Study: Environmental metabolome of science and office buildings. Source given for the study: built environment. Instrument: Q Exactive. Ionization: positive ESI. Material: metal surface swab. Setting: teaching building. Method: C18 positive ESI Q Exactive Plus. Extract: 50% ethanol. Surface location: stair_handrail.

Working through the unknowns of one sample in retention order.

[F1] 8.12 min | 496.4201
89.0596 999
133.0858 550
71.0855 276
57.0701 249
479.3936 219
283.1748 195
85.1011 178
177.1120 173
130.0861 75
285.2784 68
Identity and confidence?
[M+NH4]+ of C26H54O7; a weak lead is 3,6,9,12,15,18-Hexaoxadotriacontan-1-ol, CCCCCCCCCCCCCCOCCOCCOCCOCCOCCOCCO or something close to it. Likely class: Organooxygen compounds.
Annotated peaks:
479.3936 C26H55O7+ (loss of NH3)
283.1748 C12H27O7+
85.1011 C6H13+
71.0855 C5H11+
57.0701 C4H9+
Chance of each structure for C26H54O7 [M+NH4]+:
3,6,9,12,15,18-Hexaoxadotriacontan-1-ol, CCCCCCCCCCCCCCOCCOCCOCCOCCOCCOCCO (0.58)
something else (0.42)

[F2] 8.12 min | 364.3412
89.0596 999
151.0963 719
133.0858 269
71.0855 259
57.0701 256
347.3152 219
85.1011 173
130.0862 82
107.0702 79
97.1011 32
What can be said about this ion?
[M+NH4]+ of C20H42O4; a weak lead is 2-[2-(2-tetradecoxyethoxy)ethoxy]ethanol, CCCCCCCCCCCCCCOCCOCCOCCO or something close to it.
Annotated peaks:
347.3152 C20H43O4+ (loss of NH3)
151.0963 C6H15O4+
107.0702 C4H11O3+
85.1011 C6H13+
71.0855 C5H11+
57.0701 C4H9+
Chance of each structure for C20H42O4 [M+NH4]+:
2-[2-(2-tetradecoxyethoxy)ethoxy]ethanol, CCCCCCCCCCCCCCOCCOCCOCCO (0.59)
something else (0.41)

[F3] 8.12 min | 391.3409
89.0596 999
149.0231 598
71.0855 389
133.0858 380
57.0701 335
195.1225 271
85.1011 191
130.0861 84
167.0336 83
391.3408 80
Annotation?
[M+H]+ of C22H46O5; a weak lead is 2-[2-[2-(2-tetradecoxyethoxy)ethoxy]ethoxy]ethanol, CCCCCCCCCCCCCCOCCOCCOCCOCCO or something close to it. Likely class: Organooxygen compounds.
Annotated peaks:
391.3408 C22H47O5+ precursor
195.1225 C8H19O5+ (loss of C14H28)
85.1011 C6H13+
71.0855 C5H11+
57.0701 C4H9+
Chance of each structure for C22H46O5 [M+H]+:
2-[2-[2-(2-tetradecoxyethoxy)ethoxy]ethoxy]ethanol, CCCCCCCCCCCCCCOCCOCCOCCOCCO (0.64)
something else (0.36)

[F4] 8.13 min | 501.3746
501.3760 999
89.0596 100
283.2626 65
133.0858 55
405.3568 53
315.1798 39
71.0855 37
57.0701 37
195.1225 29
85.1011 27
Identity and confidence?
[M+Na]+ of C26H54O7; a weak lead is 3,6,9,12,15,18-Hexaoxadotriacontan-1-ol, CCCCCCCCCCCCCCOCCOCCOCCOCCOCCOCCO or something close to it. Likely class: Organooxygen compounds. Another ion of the same compound would help confirm this.
Annotated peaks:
501.3760 C26H54NaO7+ precursor
405.3568 C23H49O5+ (loss of C3H5NaO2)
283.2626 C18H35O2+
195.1225 C8H19O5+
85.1011 C6H13+
71.0855 C5H11+
57.0701 C4H9+

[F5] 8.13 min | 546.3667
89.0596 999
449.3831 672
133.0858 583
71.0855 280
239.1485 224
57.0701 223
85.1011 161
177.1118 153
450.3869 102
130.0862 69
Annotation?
C25H56NO9S+; most likely C25H52O9S as [M+NH4]+. No structure assigned. Likely class: Organic sulfuric acids and derivatives.
Annotated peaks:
449.3831 C25H53O6+ (loss of H3NO3S)
239.1485 C10H23O6+
177.1118 C8H17O4+
133.0858 C6H13O3+
89.0596 C4H9O2+
85.1011 C6H13+
71.0855 C5H11+
57.0701 C4H9+
Chance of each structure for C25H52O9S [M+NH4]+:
CCCCCCCCCCCCCCCOCCOCCOCCOCCOCCOS(=O)(=O)O (0.47)
something else (0.53)

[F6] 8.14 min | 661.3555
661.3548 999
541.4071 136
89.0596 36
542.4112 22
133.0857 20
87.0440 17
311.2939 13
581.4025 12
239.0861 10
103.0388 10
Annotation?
Tentative composition C36H53O11+. This spectrum alone may not be enough to confirm it.

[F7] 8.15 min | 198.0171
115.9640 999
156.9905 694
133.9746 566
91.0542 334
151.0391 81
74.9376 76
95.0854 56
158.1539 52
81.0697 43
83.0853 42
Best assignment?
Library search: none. No formula scored well.

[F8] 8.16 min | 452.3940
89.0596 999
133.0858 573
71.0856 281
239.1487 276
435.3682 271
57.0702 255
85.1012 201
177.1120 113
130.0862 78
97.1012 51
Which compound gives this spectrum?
[M+NH4]+ of C24H50O6; a weak lead is CCCCCCCCCCCCCCOCCOCCOCCOCCOCCO or something close to it. Likely class: Organooxygen compounds.
Annotated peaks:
435.3682 C24H51O6+ (loss of NH3)
239.1487 C10H23O6+
97.1012 C7H13+
85.1012 C6H13+
71.0856 C5H11+
57.0702 C4H9+
Chance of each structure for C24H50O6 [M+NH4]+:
CCCCCCCCCCCCCCOCCOCCOCCOCCOCCO (0.55)
something else (0.45)

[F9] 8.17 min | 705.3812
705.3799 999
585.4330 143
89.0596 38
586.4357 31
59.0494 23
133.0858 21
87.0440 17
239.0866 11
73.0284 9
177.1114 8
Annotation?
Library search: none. No formula scored well. Fragments with one fitting formula: 133.0858 C6H13O3+, 89.0596 C4H9O2+, 87.0440 C4H7O2+, 73.0284 C3H5O2+, 59.0494 C3H7O+.

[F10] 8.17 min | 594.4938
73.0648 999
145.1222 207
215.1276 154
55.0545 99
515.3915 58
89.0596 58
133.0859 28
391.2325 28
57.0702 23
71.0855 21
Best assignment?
Tentative composition C32H68NO8+.
Annotated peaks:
215.1276 C11H19O4+
145.1222 C8H17O2+
73.0648 C4H9O+
55.0545 C4H7+
Chance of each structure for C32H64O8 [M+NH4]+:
1,6,11,16,21,26,31,36-octaoxacyclotetracontane, C1CCOCCCCOCCCCOCCCCOCCCCOCCCCOCCCCOCCCCOC1 (0.32)
something else (0.68)

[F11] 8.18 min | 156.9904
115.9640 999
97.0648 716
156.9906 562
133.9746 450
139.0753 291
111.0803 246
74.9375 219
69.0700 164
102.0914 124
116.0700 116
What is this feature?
Reads as inorganic or metal-containing ion. A better scan would help confirm this.

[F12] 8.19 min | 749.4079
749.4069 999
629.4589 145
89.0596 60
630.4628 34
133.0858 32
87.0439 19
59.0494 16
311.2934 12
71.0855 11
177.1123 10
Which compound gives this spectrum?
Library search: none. No formula scored well. Fragments with one fitting formula: 133.0858 C6H13O3+, 89.0596 C4H9O2+, 87.0439 C4H7O2+, 71.0855 C5H11+, 59.0494 C3H7O+.

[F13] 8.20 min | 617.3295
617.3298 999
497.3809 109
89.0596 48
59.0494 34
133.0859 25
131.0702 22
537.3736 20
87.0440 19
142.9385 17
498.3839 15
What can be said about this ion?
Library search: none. No formula scored well. Precursor loses SO3 to 537.3736. Fragments with one fitting formula: 133.0859 C6H13O3+, 131.0702 C6H11O3+, 89.0596 C4H9O2+, 87.0440 C4H7O2+, 59.0494 C3H7O+.

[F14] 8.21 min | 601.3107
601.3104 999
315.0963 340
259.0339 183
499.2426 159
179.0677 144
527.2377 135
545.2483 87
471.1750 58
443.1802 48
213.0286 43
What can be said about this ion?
C28H51NaO10P+; most likely C28H51O10P as [M+Na]+. No structure assigned.
Annotated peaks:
601.3104 C28H51NaO10P+ precursor
545.2483 C24H43NaO10P+ (loss of C4H8)
527.2377 C24H41NaO9P+ (loss of C4H10O)
499.2426 C23H41NaO8P+ (loss of C5H10O2)
471.1750 C20H33NaO9P+ (loss of C8H18O)
443.1802 C19H33NaO8P+ (loss of C9H18O2)
315.0963 C12H21NaO6P+
259.0339 C8H13NaO6P+
213.0286 C7H11NaO4P+
179.0677 C8H12NaO3+

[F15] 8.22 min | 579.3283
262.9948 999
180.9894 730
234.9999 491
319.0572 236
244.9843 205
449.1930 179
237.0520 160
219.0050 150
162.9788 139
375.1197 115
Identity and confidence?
Tentative composition C28H52O10P+.
Annotated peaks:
449.1930 C20H34O9P+ (loss of C8H18O)
262.9948 C8H8O8P+
244.9843 C8H6O7P+
237.0520 C8H14O6P+
234.9999 C7H8O7P+
219.0050 C7H8O6P+
180.9894 C4H6O6P+
162.9788 C4H4O5P+
